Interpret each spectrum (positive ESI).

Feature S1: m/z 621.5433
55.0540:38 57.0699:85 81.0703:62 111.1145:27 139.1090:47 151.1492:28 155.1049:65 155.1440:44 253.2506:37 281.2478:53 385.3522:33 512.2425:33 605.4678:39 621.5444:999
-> Best ion formula, uncertain: C39H73O5+. Eluted at 1349 s.

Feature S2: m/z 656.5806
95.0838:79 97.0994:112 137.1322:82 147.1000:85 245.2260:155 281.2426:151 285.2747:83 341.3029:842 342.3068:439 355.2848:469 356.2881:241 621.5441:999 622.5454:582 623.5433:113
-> Best ion formula, uncertain: C39H78NO6+. Eluted at 1349 s.
Peak formulas, by exact mass: 137.1322 C10H17+; 245.2260 C18H29+; 341.3029 C21H41O3+; 355.2848 C21H39O4+; 621.5441 C39H73O5+

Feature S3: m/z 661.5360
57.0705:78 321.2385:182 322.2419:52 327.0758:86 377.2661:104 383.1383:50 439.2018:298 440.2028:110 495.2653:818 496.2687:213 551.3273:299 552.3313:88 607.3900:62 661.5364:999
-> Best ion formula, uncertain: C39H74NaO6+. Some main peaks are unassigned, so the spectrum may be mixed. Eluted at 1350 s.

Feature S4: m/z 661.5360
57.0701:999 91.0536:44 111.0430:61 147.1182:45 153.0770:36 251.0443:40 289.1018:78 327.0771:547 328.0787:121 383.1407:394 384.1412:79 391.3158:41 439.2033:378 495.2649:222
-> Best ion formula, uncertain: C39H74NaO6+. A better scan would help confirm this. Eluted at 1350 s.

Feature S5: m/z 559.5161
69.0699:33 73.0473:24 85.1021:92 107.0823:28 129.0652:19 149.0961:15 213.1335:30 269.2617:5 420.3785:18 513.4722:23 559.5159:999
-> [M+Na]+ of C34H68N2O2; a weak lead is N-[2-(hexadecanoylamino)ethyl]hexadecanamide, CCCCCCCCCCCCCCCC(=O)NCCNC(=O)CCCCCCCCCCCCCCC or something close to it. Likely class: Fatty Acyls. Another ion of the same compound would help confirm this. (p = 0.62). Eluted at 1351 s.
Peak formulas, by exact mass: 69.0699 C5H9+; 85.1021 C6H13+; 129.0652 C5H9N2O2+; 149.0961 C10H13O+; 420.3785 C25H51NNaO2+; 513.4722 C32H62N2NaO+; 559.5159 C34H68N2NaO2+ (precursor)

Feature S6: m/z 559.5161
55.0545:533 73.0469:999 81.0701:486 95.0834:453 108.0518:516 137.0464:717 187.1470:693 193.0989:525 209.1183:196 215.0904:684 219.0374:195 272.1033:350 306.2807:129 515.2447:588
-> Composition C34H68N2NaO2+; not identified further. Another ion of the same compound would help confirm this. Eluted at 1351 s.

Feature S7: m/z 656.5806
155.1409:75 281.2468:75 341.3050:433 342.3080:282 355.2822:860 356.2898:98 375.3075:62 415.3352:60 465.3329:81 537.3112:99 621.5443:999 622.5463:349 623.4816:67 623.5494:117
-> Best ion formula, uncertain: C39H78NO6+. Eluted at 1351 s.
Peak formulas, by exact mass: 281.2468 C18H33O2+; 341.3050 C21H41O3+; 355.2822 C21H39O4+; 621.5443 C39H73O5+

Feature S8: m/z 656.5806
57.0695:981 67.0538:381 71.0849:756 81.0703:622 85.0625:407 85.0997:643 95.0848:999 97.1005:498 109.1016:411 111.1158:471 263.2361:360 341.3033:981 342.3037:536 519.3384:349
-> Best ion formula, uncertain: C39H78NO6+. (p = 0.81). Eluted at 1351 s.
Peak formulas, by exact mass: 57.0695 C4H9+; 67.0538 C5H7+; 71.0849 C5H11+; 81.0703 C6H9+; 95.0848 C7H11+; 97.1005 C7H13+; 109.1016 C8H13+; 111.1158 C8H15+; 263.2361 C18H31O+; 341.3033 C21H41O3+

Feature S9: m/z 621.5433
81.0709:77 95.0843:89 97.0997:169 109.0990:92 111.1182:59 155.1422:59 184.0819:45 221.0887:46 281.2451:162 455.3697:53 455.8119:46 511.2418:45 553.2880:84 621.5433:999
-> Formula: undetermined. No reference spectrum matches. Eluted at 1351 s.

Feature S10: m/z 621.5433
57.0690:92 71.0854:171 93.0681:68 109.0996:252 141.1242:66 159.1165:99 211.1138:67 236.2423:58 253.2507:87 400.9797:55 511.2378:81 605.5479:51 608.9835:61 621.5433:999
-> Best ion formula, uncertain: C39H73O5+. Eluted at 1352 s.

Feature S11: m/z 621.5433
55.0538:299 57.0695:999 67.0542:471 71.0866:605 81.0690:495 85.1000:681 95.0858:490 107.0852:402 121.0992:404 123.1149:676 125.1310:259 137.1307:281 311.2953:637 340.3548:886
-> C39H73O5+; most likely C39H72O5 as [M+H]+. No structure assigned. Eluted at 1352 s.

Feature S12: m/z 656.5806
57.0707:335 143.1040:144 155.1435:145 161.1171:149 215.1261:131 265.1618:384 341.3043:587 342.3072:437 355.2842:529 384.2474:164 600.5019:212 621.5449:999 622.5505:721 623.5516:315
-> Best ion formula, uncertain: C39H78NO6+. Eluted at 1353 s.
Peak formulas, by exact mass: 57.0707 C4H9+; 155.1435 C10H19O+; 161.1171 C8H17O3+; 341.3043 C21H41O3+; 355.2842 C21H39O4+; 621.5449 C39H73O5+

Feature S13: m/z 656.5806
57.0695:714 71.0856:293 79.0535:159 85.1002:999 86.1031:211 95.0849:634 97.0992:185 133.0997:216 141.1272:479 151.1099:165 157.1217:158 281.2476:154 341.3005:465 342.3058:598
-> Best ion formula, uncertain: C39H78NO6+. Eluted at 1353 s.
Peak formulas, by exact mass: 57.0695 C4H9+; 71.0856 C5H11+; 79.0535 C6H7+; 85.1002 C6H13+; 95.0849 C7H11+; 141.1272 C9H17O+; 157.1217 C9H17O2+; 281.2476 C18H33O2+

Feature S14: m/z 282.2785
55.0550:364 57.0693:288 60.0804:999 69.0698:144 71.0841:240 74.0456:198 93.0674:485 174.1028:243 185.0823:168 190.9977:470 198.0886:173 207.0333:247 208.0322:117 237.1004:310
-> Composition C18H36NO+; not identified further. Some main peaks are unassigned, so the spectrum may be mixed. Eluted at 1353 s.

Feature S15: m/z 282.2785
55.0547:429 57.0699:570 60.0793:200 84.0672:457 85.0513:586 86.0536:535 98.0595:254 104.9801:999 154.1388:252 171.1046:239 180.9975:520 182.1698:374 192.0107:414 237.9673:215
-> Best ion formula, uncertain: C18H36NO+. Some main peaks are unassigned, so the spectrum may be mixed. Eluted at 1353 s.

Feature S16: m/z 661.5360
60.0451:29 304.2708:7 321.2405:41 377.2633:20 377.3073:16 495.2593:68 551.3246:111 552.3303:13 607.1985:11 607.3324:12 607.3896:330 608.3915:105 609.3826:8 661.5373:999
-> Best ion formula, uncertain: C39H74NaO6+. A better scan would help confirm this. Eluted at 1353 s.

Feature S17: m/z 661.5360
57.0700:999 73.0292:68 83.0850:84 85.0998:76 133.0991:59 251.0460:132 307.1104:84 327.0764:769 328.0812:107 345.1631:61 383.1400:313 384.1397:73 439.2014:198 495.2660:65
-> Best ion formula, uncertain: C39H74NaO6+. A better scan would help confirm this. Eluted at 1354 s.

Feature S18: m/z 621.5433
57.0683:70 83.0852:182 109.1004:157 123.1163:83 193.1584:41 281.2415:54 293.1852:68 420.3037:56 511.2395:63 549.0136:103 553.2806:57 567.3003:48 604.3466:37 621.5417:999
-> Best ion formula, uncertain: C39H73O5+. Eluted at 1354 s.

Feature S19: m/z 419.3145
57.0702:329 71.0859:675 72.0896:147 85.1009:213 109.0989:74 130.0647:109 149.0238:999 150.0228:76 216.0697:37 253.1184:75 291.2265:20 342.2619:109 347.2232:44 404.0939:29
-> Formula candidates: C26H43O4+ (score 0.77, explains 54%). Assuming C26H43O4+: assigned ions: 347.2232 C21H31O4+, 149.0238 C8H5O3+, 85.1009 C6H13+, 71.0859 C5H11+, 57.0702 C4H9+. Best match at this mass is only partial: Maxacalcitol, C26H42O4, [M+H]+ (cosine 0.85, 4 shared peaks). Eluted at 1354 s.

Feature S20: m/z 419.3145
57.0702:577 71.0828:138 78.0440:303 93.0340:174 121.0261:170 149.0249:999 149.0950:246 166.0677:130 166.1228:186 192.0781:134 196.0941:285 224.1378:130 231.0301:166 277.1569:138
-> C26H43O4+; most likely C26H42O4 as [M+H]+. No structure assigned. Some main peaks are unassigned, so the spectrum may be mixed. Eluted at 1355 s.

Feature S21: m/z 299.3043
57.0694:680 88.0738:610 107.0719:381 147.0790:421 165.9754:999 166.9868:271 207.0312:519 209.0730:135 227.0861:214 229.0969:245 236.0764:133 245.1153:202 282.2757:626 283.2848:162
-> Composition C18H39N2O+; not identified further. May be an in-source fragment. Some main peaks are unassigned, so the spectrum may be mixed. Eluted at 1355 s.

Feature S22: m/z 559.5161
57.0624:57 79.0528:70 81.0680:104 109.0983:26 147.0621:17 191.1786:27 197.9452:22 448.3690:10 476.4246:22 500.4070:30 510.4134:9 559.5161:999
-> Composition C34H68N2NaO2+; not identified further. Another ion of the same compound would help confirm this. Eluted at 1355 s.

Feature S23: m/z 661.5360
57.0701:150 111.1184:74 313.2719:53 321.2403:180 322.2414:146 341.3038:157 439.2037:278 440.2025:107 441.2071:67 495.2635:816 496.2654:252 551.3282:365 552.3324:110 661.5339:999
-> Best ion formula, uncertain: C39H74NaO6+. Some main peaks are unassigned, so the spectrum may be mixed. Eluted at 1356 s.

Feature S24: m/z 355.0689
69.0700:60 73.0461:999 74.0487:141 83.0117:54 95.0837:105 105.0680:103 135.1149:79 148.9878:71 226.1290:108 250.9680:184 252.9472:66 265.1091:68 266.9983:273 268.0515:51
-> Reads as siloxane background ion. (p = 0.95). Eluted at 1356 s.

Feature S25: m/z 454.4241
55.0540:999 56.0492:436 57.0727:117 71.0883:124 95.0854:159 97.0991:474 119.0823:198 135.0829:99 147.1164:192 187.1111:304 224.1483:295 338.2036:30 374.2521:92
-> Best ion formula, uncertain: C28H56NO3+. (p = 0.73). Eluted at 1356 s.
Candidates for C28H55NO3 [M+H]+, with the chance of each: 10-(octadecylamino)-10-oxodecanoic acid, CCCCCCCCCCCCCCCCCCNC(=O)CCCCCCCCC(=O)O: 8%; 12-(hexadecanoylamino)dodecanoic acid, CCCCCCCCCCCCCCCC(=O)NCCCCCCCCCCCC(=O)O: 5%; N-hexacosanoyl-glycine, CCCCCCCCCCCCCCCCCCCCCCCCCC(=O)NCC(=O)O: 4%; not listed: 83%
Peak formulas, by exact mass: 55.0540 C4H7+; 56.0492 C3H6N+; 95.0854 C7H11+; 147.1164 C11H15+

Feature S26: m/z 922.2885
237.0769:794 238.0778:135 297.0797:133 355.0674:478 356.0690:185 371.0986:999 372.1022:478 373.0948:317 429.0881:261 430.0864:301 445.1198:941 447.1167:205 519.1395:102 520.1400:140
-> Reads as siloxane background ion. A better scan would help confirm this. (p = 0.93). Eluted at 1356 s.

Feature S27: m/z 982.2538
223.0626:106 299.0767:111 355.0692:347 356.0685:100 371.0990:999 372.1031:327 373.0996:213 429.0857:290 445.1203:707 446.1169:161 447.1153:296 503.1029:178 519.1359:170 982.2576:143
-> Reads as siloxane background ion. A better scan would help confirm this. (p = 0.93). Eluted at 1358 s.

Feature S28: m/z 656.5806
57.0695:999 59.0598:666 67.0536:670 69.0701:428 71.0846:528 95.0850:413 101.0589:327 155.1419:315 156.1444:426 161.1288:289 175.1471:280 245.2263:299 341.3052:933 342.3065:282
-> Best ion formula, uncertain: C39H78NO6+. Eluted at 1358 s.
Peak formulas, by exact mass: 57.0695 C4H9+; 67.0536 C5H7+; 69.0701 C5H9+; 71.0846 C5H11+; 95.0850 C7H11+; 101.0589 C5H9O2+; 155.1419 C10H19O+; 175.1471 C13H19+; 245.2263 C18H29+; 341.3052 C21H41O3+

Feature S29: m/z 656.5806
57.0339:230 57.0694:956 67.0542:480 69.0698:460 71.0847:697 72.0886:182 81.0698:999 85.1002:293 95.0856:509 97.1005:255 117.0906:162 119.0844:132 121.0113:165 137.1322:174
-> Best ion formula, uncertain: C39H78NO6+. Eluted at 1358 s.
Peak formulas, by exact mass: 57.0339 C3H5O+; 57.0694 C4H9+; 67.0542 C5H7+; 69.0698 C5H9+; 71.0847 C5H11+; 81.0698 C6H9+; 85.1002 C6H13+; 95.0856 C7H11+; 97.1005 C7H13+; 117.0906 C6H13O2+; 119.0844 C9H11+; 137.1322 C10H17+

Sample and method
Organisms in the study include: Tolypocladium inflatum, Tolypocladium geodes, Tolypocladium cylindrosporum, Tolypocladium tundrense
Mass spectrometer: 6545 Q-TOF LC/MS
Preparation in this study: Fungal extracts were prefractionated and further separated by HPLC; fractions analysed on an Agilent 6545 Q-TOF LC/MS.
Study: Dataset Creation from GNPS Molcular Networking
Keywords: fungi, peptaibols, peptaibiotics, tolypocladamide
